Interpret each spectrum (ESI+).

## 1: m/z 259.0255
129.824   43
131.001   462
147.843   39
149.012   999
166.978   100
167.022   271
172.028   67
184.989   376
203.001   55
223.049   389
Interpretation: Likely metal adduct ion. RT 1.6 min.

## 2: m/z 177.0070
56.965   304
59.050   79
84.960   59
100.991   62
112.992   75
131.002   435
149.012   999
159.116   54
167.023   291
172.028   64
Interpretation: Likely calcium adduct ion: CaC4H9O5+. RT 1.8 min.

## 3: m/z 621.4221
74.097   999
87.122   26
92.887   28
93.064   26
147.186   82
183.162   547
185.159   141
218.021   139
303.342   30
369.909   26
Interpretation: Fragments with one fitting formula: 74.097 C4H12N+. Candidate ion formulas, none certain: C33H57N4O7+ 0.09. RT 2.0 min.

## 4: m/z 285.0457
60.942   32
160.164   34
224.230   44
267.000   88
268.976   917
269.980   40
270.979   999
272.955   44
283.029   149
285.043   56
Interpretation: Likely inorganic or metal-containing ion. RT 2.0 min.

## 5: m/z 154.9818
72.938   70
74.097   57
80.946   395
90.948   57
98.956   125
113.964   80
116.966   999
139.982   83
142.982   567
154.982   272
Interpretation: Likely inorganic or metal-containing ion. RT 2.1 min.

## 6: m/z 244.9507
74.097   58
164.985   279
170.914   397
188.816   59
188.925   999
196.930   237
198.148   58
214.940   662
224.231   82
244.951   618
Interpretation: Likely inorganic or metal-containing ion. RT 2.6 min.

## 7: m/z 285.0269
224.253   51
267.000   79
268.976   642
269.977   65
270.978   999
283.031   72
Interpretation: Likely inorganic or metal-containing ion. RT 3.8 min.

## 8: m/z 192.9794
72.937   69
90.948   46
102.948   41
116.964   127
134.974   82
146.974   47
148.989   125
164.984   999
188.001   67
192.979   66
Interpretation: Likely inorganic or metal-containing ion. RT 4.6 min.

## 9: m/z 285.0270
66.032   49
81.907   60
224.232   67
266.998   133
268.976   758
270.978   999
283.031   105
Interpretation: Likely inorganic or metal-containing ion. RT 5.0 min.

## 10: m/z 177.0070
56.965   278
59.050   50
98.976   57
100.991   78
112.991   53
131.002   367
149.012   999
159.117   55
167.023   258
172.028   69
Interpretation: Likely calcium adduct ion: CaC4H9O5+. RT 6.3 min.

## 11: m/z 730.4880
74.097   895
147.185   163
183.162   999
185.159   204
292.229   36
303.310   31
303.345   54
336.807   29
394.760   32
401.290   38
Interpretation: Fragments with one fitting formula: 74.097 C4H12N+. Candidate ion formulas, none certain: C42H68NO9+ 0.35. RT 6.9 min.

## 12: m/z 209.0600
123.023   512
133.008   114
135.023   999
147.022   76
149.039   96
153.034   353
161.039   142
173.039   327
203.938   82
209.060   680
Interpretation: Losses from the precursor: 2 H2O to 173.039. Candidate ion formulas, none certain: C14H9O2+ 0.87. RT 8.7 min.

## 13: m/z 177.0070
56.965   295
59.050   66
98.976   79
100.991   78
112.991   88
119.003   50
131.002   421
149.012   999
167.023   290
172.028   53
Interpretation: Likely calcium adduct ion: CaC4H9O5+. RT 9.3 min.

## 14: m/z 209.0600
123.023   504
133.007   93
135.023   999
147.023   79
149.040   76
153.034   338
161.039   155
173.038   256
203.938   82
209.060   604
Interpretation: Losses from the precursor: 2 H2O to 173.038. Candidate ion formulas, none certain: C14H9O2+ 0.67. RT 9.9 min.

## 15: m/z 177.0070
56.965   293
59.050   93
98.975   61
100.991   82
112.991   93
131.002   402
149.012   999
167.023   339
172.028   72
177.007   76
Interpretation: Likely calcium adduct ion: CaC4H9O5+. RT 10.4 min.

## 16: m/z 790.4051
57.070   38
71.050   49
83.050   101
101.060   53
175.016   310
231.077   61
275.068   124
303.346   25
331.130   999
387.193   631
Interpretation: Fragments with one fitting formula: 101.060 C5H9O2+, 83.050 C5H7O+. RT 10.8 min.

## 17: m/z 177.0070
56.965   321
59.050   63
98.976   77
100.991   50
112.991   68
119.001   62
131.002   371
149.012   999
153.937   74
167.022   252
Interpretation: Likely calcium adduct ion: CaC4H9O5+. RT 11.0 min.

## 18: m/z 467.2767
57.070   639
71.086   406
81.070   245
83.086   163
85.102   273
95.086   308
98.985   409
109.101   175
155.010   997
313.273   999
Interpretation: Ion formula probably C22H44O8P+. RT 11.2 min.
Annotated peaks: m/z 313.273 C19H37O3+ (loss of C3H7O5P); m/z 155.010 C3H8O5P+; m/z 109.101 C8H13+; m/z 98.985 H4O4P+; m/z 95.086 C7H11+; m/z 85.102 C6H13+; m/z 83.086 C6H11+; m/z 81.070 C6H9+; m/z 71.086 C5H11+; m/z 57.070 C4H9+

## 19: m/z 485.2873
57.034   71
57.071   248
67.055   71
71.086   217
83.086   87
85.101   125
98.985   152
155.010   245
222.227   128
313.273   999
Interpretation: Ion formula C22H46O9P+; adduct and structure open. RT 11.4 min.

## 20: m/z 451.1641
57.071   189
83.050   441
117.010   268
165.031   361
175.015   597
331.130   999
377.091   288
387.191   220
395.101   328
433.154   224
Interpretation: Ion formula probably C19H33O8P2+. RT 12.1 min.
Annotated peaks: m/z 433.154 C19H31O7P2+ (loss of H2O); m/z 395.101 C15H25O8P2+ (loss of C4H8); m/z 377.091 C15H23O7P2+ (loss of C4H10O); m/z 175.015 C6H8O4P+; m/z 165.031 C5H10O4P+; m/z 83.050 C5H7O+; m/z 57.071 C4H9+

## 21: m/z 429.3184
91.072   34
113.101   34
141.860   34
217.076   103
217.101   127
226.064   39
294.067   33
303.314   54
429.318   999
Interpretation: Ion formula C22H46NaO6+; adduct and structure open. This ion alone may not settle the call. RT 12.2 min.

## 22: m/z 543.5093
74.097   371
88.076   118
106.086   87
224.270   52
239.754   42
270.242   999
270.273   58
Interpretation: C32H67N2O4+; most likely C32H63NO4 as [M+NH4]+. No structure assigned. RT 14.2 min.
Chance of each structure for C32H63NO4 [M+NH4]+: CCCCCCCCCCCCCCCC(=O)OCCN(CCO)C(=O)CCCCCCCCCCC (in silico): 20%; other: 80%
Annotated peaks: m/z 270.242 C16H32NO2+; m/z 106.086 C4H12NO2+; m/z 88.076 C4H10NO+; m/z 74.097 C4H12N+

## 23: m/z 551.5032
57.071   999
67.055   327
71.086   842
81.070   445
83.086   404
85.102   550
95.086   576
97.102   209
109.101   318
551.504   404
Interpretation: Ion formula probably C35H67O4+. RT 14.5 min.
Annotated peaks: m/z 551.504 C35H67O4+ precursor; m/z 109.101 C8H13+; m/z 97.102 C7H13+; m/z 95.086 C7H11+; m/z 85.102 C6H13+; m/z 83.086 C6H11+; m/z 81.070 C6H9+; m/z 71.086 C5H11+; m/z 67.055 C5H7+; m/z 57.071 C4H9+

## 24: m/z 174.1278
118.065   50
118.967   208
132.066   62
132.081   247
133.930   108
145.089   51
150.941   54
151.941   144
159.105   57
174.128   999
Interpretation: Ion formula C12H16N+; adduct and structure open. RT 15.4 min.

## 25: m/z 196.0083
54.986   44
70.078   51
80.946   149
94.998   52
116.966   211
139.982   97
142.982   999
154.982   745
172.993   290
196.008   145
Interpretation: Likely inorganic or metal-containing ion. RT 15.9 min.

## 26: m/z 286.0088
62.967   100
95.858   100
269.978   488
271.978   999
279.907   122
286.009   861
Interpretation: Likely inorganic or metal-containing ion. RT 16.1 min.

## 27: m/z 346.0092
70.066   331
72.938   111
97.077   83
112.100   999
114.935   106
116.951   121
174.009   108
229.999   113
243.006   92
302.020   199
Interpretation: Likely iron adduct ion: FeC10H14N2O8+. RT 17.0 min.

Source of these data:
Mass spectrometer: Q Exactive HF
Study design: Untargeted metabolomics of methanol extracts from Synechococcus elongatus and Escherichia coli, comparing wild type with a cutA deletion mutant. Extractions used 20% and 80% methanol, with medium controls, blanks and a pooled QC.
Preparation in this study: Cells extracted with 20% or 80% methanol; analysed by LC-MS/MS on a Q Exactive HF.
This injection: medium: LB; extract: 20% methanol; run type: medium control
Project: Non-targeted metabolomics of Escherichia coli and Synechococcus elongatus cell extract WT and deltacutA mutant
